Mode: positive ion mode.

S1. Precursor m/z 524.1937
strong [> 20 %]: 109.0276 [C6H5O2+] 127.0380 [C6H7O3+] 169.0484 [C8H9O4+]
weak [≤ 20 %]: 81.0331 [C5H5O+] 97.0277 [C5H5O2+] 139.0379 [C7H7O3+] 211.0585
Identity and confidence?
[M+NH4]+ of C21H30O14; a weak lead is CC(=O)OCC(COC(C)=O)OC1OC(COC(C)=O)C(OC(C)=O)C(OC(C)=O)C1OC(C)=O or something close to it. Likely class: Carboxylic acids and derivatives. Observed at 7.8 min.
Ranked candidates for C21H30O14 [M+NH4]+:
0.24 CC(=O)OCC(COC(C)=O)OC1OC(COC(C)=O)C(OC(C)=O)C(OC(C)=O)C1OC(C)=O
0.12 CC(=O)OCC(COC1OC(COC(C)=O)C(OC(C)=O)C(OC(C)=O)C1OC(C)=O)OC(C)=O
0.64 other

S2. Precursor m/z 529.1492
strong [> 20 %]: 469.1285 [C19H26NaO12+ (C2H4O2 lost)] 529.1492 [C21H30NaO14+ (precursor)]
weak [≤ 20 %]: 81.0331 [C5H5O+] 95.0485 99.0434 107.0850 109.0277 [C6H5O2+] 109.1005 117.0539 127.0381 [C6H7O3+] 145.0486 [C6H9O4+] 159.0643 [C7H11O4+] 169.0484 [C8H9O4+] 409.1076 [C17H22NaO10+ (C4H8O4 lost)] 485.4070
Identity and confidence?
[M+Na]+ of C21H30O14; a weak lead is CC(=O)OCC(COC(C)=O)OC1OC(COC(C)=O)C(OC(C)=O)C(OC(C)=O)C1OC(C)=O or something close to it. Observed at 7.8 min.
Ranked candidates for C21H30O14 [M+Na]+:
0.18 CC(=O)OCC(COC(C)=O)OC1OC(COC(C)=O)C(OC(C)=O)C(OC(C)=O)C1OC(C)=O
0.11 CC(=O)OCC(COC1OC(COC(C)=O)C(OC(C)=O)C(OC(C)=O)C1OC(C)=O)OC(C)=O
0.10 COC1OC(C(OC(C)=O)C(COC(C)=O)OC(C)=O)C(OC(C)=O)C(OC(C)=O)C1OC(C)=O
0.05 Perseitol Heptaacetate, CC(=O)OCC(OC(C)=O)C(OC(C)=O)C(OC(C)=O)C(OC(C)=O)C(COC(C)=O)OC(C)=O
0.56 other

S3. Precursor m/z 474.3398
strong [> 20 %]: 89.0592 133.0850 289.2143 333.2402
weak [≤ 20 %]: 83.0851 [C6H11+] 87.0435 [C4H7O2+] 121.0640 [C8H9O+] 147.0795 [C10H11O+] 161.0951 [C11H13O+] 173.0949 [C12H13O+] 175.1106 [C12H15O+] 177.1111 209.1156 [C12H17O3+] 245.1884 [C17H25O+] 249.1465 [C15H21O3+] 263.1622 271.2040 414.1422
Best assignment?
Best ion formula, uncertain: C25H48NO7+. This ion alone may not settle the call. Observed at 7.8 min.

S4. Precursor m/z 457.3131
strong [> 20 %]: 89.0592 133.0850
weak [≤ 20 %]: 81.0695 [C6H9+] 83.0851 [C6H11+] 93.0693 [C7H9+] 95.0849 [C7H11+] 107.0848 [C8H11+] 109.1005 [C8H13+] 121.0641 [C8H9O+] 121.1004 [C9H13+] 123.1159 [C9H15+] 135.1159 [C10H15+] 147.0794 [C10H11O+] 161.0951 [C11H13O+] 163.1107 [C11H15O+] 173.0948 [C12H13O+] 177.1113 333.2408
What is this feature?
C25H45O7+; most likely C25H44O7 as [M+H]+. No structure assigned. Observed at 7.9 min.

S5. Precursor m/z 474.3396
strong [> 20 %]: 89.0592 133.0850 289.2144
weak [≤ 20 %]: 83.0851 [C6H11+] 97.1006 [C7H13+] 121.0640 [C8H9O+] 125.1317 [C9H17+] 147.0794 [C10H11O+] 161.0951 [C11H13O+] 173.0950 [C12H13O+] 177.1111 209.1156 [C12H17O3+] 245.1522 [C16H21O2+] 245.1886 [C17H25O+] 271.2036 293.1725 333.2401 439.2640
Identity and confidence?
Best ion formula, uncertain: C25H48NO7+. This ion alone may not settle the call. Observed at 7.9 min.

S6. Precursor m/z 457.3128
strong [> 20 %]: 89.0592 133.0851
weak [≤ 20 %]: 81.0695 [C6H9+] 83.0851 [C6H11+] 93.0693 [C7H9+] 95.0850 [C7H11+] 107.0848 [C8H11+] 109.1005 [C8H13+] 119.0847 [C9H11+] 121.0640 [C8H9O+] 121.1004 [C9H13+] 123.1160 [C9H15+] 147.0794 [C10H11O+] 161.0950 [C11H13O+] 173.0951 [C12H13O+] 177.1112 209.1159 [C12H17O3+] 253.1399
What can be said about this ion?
C25H45O7+; most likely C25H44O7 as [M+H]+. No structure assigned. Observed at 8.0 min.

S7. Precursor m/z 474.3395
strong [> 20 %]: 83.0851 [C6H11+] 89.0591 97.1005 [C7H13+] 121.0639 [C8H9O+] 133.0850 143.1057 [C8H15O2+] 165.0899 [C10H13O2+] 169.1211 [C10H17O2+] 209.1158 [C12H17O3+] 439.2659
weak [≤ 20 %]: 87.0435 [C4H7O2+] 93.0693 [C7H9+] 99.0433 [C5H7O2+] 125.0952 [C8H13O+] 147.0794 [C10H11O+] 253.1413 [C14H21O4+] 315.1778 [C16H27O6+ (C9H21NO lost)] 351.2141
Which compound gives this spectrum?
Best ion formula, uncertain: C25H48NO7+. This ion alone may not settle the call. Observed at 8.0 min.

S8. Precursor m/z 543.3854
strong [> 20 %]: 81.0695 [C6H9+] 90.0544 95.0849 [C7H11+] 107.0848 [C8H11+] 109.1004 [C8H13+] 121.1003 [C9H13+] 125.0952 [C8H13O+] 127.1109 [C8H15O+] 135.1158 [C10H15+] 147.1158 [C11H15+] 149.0951 [C10H13O+] 155.1056 [C9H15O2+] 165.1263 [C11H17O+] 193.1573 [C13H21O+] 211.1676 [C13H23O2+] 221.1522 [C14H21O2+] 471.3438 [C30H47O4+ (H8O4 lost)] 489.3547 [C30H49O5+ (3 H2O lost)]
Which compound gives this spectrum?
C30H55O8+; most likely C30H54O8 as [M+H]+. No structure assigned. Likely class: Prenol lipids. Observed at 8.1 min.

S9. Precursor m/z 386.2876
strong [> 20 %]: 83.0851 [C6H11+] 89.0591 121.0639 [C8H9O+] 133.0850 147.0794 [C10H11O+] 253.1418 289.2142 [C19H29O2+ (C2H11NO3 lost)] 351.2507 [C21H35O4+ (H2O + NH3 lost)]
weak [≤ 20 %]: 87.0435 [C4H7O2+] 125.1316 [C9H17+] 149.0951 [C10H13O+] 163.1106 [C11H15O+] 165.0899 [C10H13O2+] 191.1053 [C12H15O2+ (C9H25NO3 lost)] 227.1262 [C12H19O4+ (C9H21NO lost)] 235.1313 245.1883 267.1573
Identity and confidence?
C21H40NO5+; most likely C21H36O5 as [M+NH4]+. No structure assigned. Observed at 8.1 min.

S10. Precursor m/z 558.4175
strong [> 20 %]: 117.0902 [C6H13O2+] 175.1318 [C9H19O3+]
weak [≤ 20 %]: 81.0695 97.0642 99.0798 [C6H11O+] 101.0955 [C6H13O+] 115.0747 [C6H11O2+] 157.1211 159.1371 233.1733 [C12H25O4+] 291.2147 [C15H31O5+] 447.3450 541.3918
Which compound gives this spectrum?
Tentatively PPG (9), CC(O)COC(C)COC(C)COC(C)COC(C)COC(C)COC(C)COC(C)COC(C)CO (C27H56O10, [M+NH4]+). Observed at 8.2 min.
Ranked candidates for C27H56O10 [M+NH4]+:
0.67 PPG (9), CC(O)COC(C)COC(C)COC(C)COC(C)COC(C)COC(C)COC(C)COC(C)CO
0.33 other

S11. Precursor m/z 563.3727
strong [> 20 %]: 563.3734 [C27H56NaO10+ (precursor)]
weak [≤ 20 %]: 83.0851 [C6H11+] 87.0436 [C4H7O2+] 89.0592 [C4H9O2+] 90.0624 107.0849 [C8H11+] 121.0641 [C8H9O+] 133.0644 [C9H9O+] 133.0850 [C6H13O3+] 134.0883 147.0797 [C10H11O+] 149.0952 [C10H13O+] 161.0951 [C11H13O+] 177.1110 [C8H17O4+] 178.1142 209.1150 [C12H17O3+] 334.2437 528.3191
What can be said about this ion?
Tentatively PPG (9), CC(O)COC(C)COC(C)COC(C)COC(C)COC(C)COC(C)COC(C)COC(C)CO (C27H56O10, [M+Na]+). This ion alone may not settle the call. Observed at 8.2 min.

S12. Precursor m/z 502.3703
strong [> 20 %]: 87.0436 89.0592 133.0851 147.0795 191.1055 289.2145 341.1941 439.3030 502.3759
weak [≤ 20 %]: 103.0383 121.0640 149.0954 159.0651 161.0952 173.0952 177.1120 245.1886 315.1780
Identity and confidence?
Small ions: 159.0651 C8H7N4+, 149.0954 C10H13O+, 133.0851 C6H13O3+, 121.0640 C8H9O+, 103.0383 C4H7O3+, 89.0592 C4H9O2+, 87.0436 C4H7O2+. Observed at 8.3 min.

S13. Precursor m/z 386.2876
strong [> 20 %]: 89.0591 133.0849 135.0793 [C9H11O+] 147.0793 [C10H11O+] 161.0949 [C11H13O+] 205.1208 [C13H17O2+ (C8H23NO3 lost)] 249.1467 253.1416 267.1571 289.2140 [C19H29O2+ (C2H11NO3 lost)] 351.2505 [C21H35O4+ (H2O + NH3 lost)]
weak [≤ 20 %]: 87.0435 [C4H7O2+] 121.0638 [C8H9O+] 125.1315 [C9H17+] 133.0639 [C9H9O+] 179.1053 [C11H15O2+] 245.1882 281.1726
Which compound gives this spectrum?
C21H40NO5+; most likely C21H36O5 as [M+NH4]+. No structure assigned. Observed at 8.3 min.

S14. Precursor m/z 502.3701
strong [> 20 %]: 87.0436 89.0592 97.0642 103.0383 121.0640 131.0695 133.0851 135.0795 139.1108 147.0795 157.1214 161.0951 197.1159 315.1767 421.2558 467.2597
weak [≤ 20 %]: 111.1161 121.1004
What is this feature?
Small ions: 157.1214 C9H17O2+, 139.1108 C9H15O+, 135.0795 C9H11O+, 133.0851 C6H13O3+, 131.0695 C6H11O3+, 121.1004 C9H13+, 121.0640 C8H9O+, 111.1161 C8H15+, 103.0383 C4H7O3+, 97.0642 C6H9O+, 89.0592 C4H9O2+, 87.0436 C4H7O2+. Formula candidates: C27H52NO7+ (79% of fragment height). Observed at 8.8 min.

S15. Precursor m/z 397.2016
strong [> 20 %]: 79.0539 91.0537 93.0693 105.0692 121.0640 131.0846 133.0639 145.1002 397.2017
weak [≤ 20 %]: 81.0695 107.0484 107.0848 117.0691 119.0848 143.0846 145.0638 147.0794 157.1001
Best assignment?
Formula candidates: C21H33O5S+ (100% of fragment height); C24H30ClN2O+ (100% of fragment height). Top candidate: [M+H]+ of C21H32O5S. Assuming C21H33O5S+: assigned ions: 157.1001 C12H13+, 147.0794 C10H11O+, 145.1002 C11H13+, 145.0638 C10H9O+, 143.0846 C11H11+, 133.0639 C9H9O+, 131.0846 C10H11+, 121.0640 C8H9O+, 119.0848 C9H11+, 117.0691 C9H9+, 107.0848 C8H11+, 107.0484 C7H7O+, 105.0692 C8H9+, 93.0693 C7H9+, 91.0537 C7H7+, 81.0695 C6H9+, 79.0539 C6H7+. Observed at 8.8 min.

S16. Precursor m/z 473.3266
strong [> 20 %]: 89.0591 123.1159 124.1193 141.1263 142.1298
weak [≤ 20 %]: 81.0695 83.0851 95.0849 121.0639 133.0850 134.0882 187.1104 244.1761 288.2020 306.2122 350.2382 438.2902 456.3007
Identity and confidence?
C25H46NO7+; most likely C25H42O7 as [M+NH4]+. No structure assigned. What was isolated is the M+1 isotope of that ion. Observed at 9.0 min.

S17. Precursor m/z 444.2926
strong [> 20 %]: 83.0851 [C6H11+] 87.0435 [C4H7O2+] 89.0591 [C4H9O2+] 103.0383 [C4H7O3+] 121.0639 [C8H9O+] 133.0639 [C9H9O+] 133.0850 [C6H13O3+] 135.0794 [C9H11O+] 147.0794 [C10H11O+] 161.0950 [C11H13O+] 165.0899 [C10H13O2+] 205.1210 [C13H17O2+] 221.1158 [C13H17O3+] 285.1313 [C14H21O6+ (C9H21NO lost)] 303.2298 [C20H31O2+ (C3H11NO5 lost)] 311.1833 [C17H27O5+ (C6H15NO2 lost)] 381.2611 [C22H37O5+ (CH5NO2 lost)] 409.2926
What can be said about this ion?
C23H42NO7+; most likely C23H38O7 as [M+NH4]+. No structure assigned. Observed at 9.1 min.

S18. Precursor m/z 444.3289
strong [> 20 %]: 83.0850 [C6H11+] 87.0435 [C4H7O2+] 89.0591 103.0382 [C4H7O3+] 121.0639 [C8H9O+] 133.0638 [C9H9O+] 133.0849 135.0794 [C9H11O+] 147.0793 [C10H11O+] 161.0949 [C11H13O+] 165.0898 [C10H13O2+] 175.1105 [C12H15O+] 271.1521 [C14H23O5+ (C10H23NO lost)] 303.2296 311.1467 311.1835 409.2930 [C24H41O5+ (H2O + NH3 lost)]
weak [≤ 20 %]: 183.1365 [C11H19O2+]
What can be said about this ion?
[M+NH4]+ of C24H42O6; a weak lead is CCCCCCCCc1ccc(OCCOCCOCCOCCOCCO)cc1 or something close to it. Likely class: Phenol ethers. Observed at 9.1 min.

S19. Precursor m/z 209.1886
strong [> 20 %]: 95.0849 [C7H11+ (C7H14O lost)] 121.0640 125.0953 [C8H13O+ (C6H12 lost)] 135.1159 [C10H15+ (C4H10O lost)] 153.1264 [C10H17O+ (C4H8 lost)] 209.1886 [C14H25O+ (precursor)]
weak [≤ 20 %]: 81.0695 [C6H9+ (C8H16O lost)] 83.0851 [C6H11+ (C8H14O lost)] 85.1007 [C6H13+ (C8H12O lost)] 93.0693 [C7H9+ (C7H16O lost)] 97.0641 [C6H9O+ (C8H16 lost)] 107.0848 [C8H11+ (C6H14O lost)] 109.1005 [C8H13+ (C6H12O lost)] 111.0797 [C7H11O+ (C7H14 lost)] 121.1003 [C9H13+ (C5H12O lost)] 123.1160 [C9H15+ (C5H10O lost)] 167.1419 [C11H19O+ (C3H6 lost)] 191.1781 [C14H23+ (H2O lost)]
Identity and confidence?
The ion is C14H25O+. Observed at 9.2 min.
Ranked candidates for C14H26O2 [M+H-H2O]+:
0.30 2,4,7,9-Tetramethyl-5-decyne-4,7-diol, CC(C)CC(C)(O)C#CC(C)(O)CC(C)C
0.70 other

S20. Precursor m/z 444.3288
strong [> 20 %]: 83.0851 [C6H11+] 87.0436 [C4H7O2+] 89.0592 103.0383 [C4H7O3+] 121.0640 [C8H9O+] 133.0639 [C9H9O+] 133.0850 147.0795 [C10H11O+] 161.0951 [C11H13O+] 165.0899 [C10H13O2+] 271.1523 [C14H23O5+ (C10H23NO lost)] 303.2299 311.1834 409.2964
weak [≤ 20 %]: 135.0795 [C9H11O+] 175.1106 [C12H15O+] 177.1110 353.2300
Which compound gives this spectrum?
[M+NH4]+ of C24H42O6; a weak lead is CCCCCCCCc1ccc(OCCOCCOCCOCCOCCO)cc1 or something close to it. Likely class: Phenol ethers. Observed at 9.3 min.

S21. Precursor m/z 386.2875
strong [> 20 %]: 89.0591 121.0639 [C8H9O+] 133.0850 147.0794 [C10H11O+] 227.1262 [C12H19O4+ (C9H21NO lost)] 253.1418 267.1573
weak [≤ 20 %]: 83.0851 [C6H11+] 87.0435 [C4H7O2+] 125.1316 [C9H17+] 133.0640 [C9H9O+] 135.0794 [C9H11O+] 161.0950 [C11H13O+] 165.0899 [C10H13O2+] 175.1105 [C12H15O+] 281.1728 289.2142 [C19H29O2+ (C2H11NO3 lost)] 351.2506 [C21H35O4+ (H2O + NH3 lost)]
Best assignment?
C21H40NO5+; most likely C21H36O5 as [M+NH4]+. No structure assigned. Observed at 9.4 min.

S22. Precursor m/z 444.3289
strong [> 20 %]: 83.0851 [C6H11+] 87.0435 [C4H7O2+] 89.0591 103.0382 [C4H7O3+] 121.0639 [C8H9O+] 125.1316 [C9H17+] 133.0638 [C9H9O+] 133.0849 147.0793 [C10H11O+] 161.0950 [C11H13O+] 165.0898 [C10H13O2+] 271.1521 [C14H23O5+ (C10H23NO lost)] 285.1313 311.1469
weak [≤ 20 %]: 135.0794 [C9H11O+] 175.1105 [C12H15O+] 221.1157 [C13H17O3+] 303.2297
Which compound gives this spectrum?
[M+NH4]+ of C24H42O6; a weak lead is CCCCCCCCc1ccc(OCCOCCOCCOCCOCCO)cc1 or something close to it. Likely class: Phenol ethers. Observed at 9.4 min.

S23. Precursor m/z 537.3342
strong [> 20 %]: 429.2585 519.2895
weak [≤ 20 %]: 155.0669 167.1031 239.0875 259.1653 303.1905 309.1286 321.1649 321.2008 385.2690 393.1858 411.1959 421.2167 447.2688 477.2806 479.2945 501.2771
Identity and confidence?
Best ion formula, uncertain: C28H50NaO8+. This ion alone may not settle the call. Observed at 9.4 min.

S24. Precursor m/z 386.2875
strong [> 20 %]: 89.0591 121.0639 [C8H9O+] 133.0850 253.1418
weak [≤ 20 %]: 83.0851 [C6H11+] 87.0435 [C4H7O2+] 125.1316 [C9H17+] 133.0641 [C9H9O+] 147.0794 [C10H11O+] 149.0952 165.0900 [C10H13O2+] 175.1106 [C12H15O+] 191.1053 [C12H15O2+ (C9H25NO3 lost)] 227.1263 [C12H19O4+ (C9H21NO lost)] 267.1573 281.1729 295.1884 351.2508 [C21H35O4+ (H2O + NH3 lost)]
What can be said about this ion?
C21H40NO5+; most likely C21H36O5 as [M+NH4]+. No structure assigned. Observed at 9.5 min.

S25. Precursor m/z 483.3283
strong [> 20 %]: 83.0851 [C6H11+] 87.0435 [C4H7O2+] 89.0592 121.0640 [C8H9O+] 133.0639 [C9H9O+] 133.0851 147.0794 [C10H11O+] 161.0951 [C11H13O+]
weak [≤ 20 %]: 119.0848 [C9H11+] 131.0694 [C6H11O3+] 149.0952 [C10H13O+] 157.1213 [C9H17O2+] 165.0900 [C10H13O2+] 175.1110 [C12H15O+] 177.1114 191.1054 [C12H15O2+] 245.1885 [C17H25O+] 289.2141 [C19H29O2+ (C8H18O5 lost)]
Identity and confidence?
Best ion formula, uncertain: C27H47O7+. This ion alone may not settle the call. Observed at 9.5 min.

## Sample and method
Source given for the study: environmental samples
Mass spectrometer: Q Exactive
Preparation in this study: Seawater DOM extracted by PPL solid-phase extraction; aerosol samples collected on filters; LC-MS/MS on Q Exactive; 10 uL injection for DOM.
Bloom: 3
Setting: BEAST 2018 mesocosm experiment
Material: sea spray aerosol
Dataset: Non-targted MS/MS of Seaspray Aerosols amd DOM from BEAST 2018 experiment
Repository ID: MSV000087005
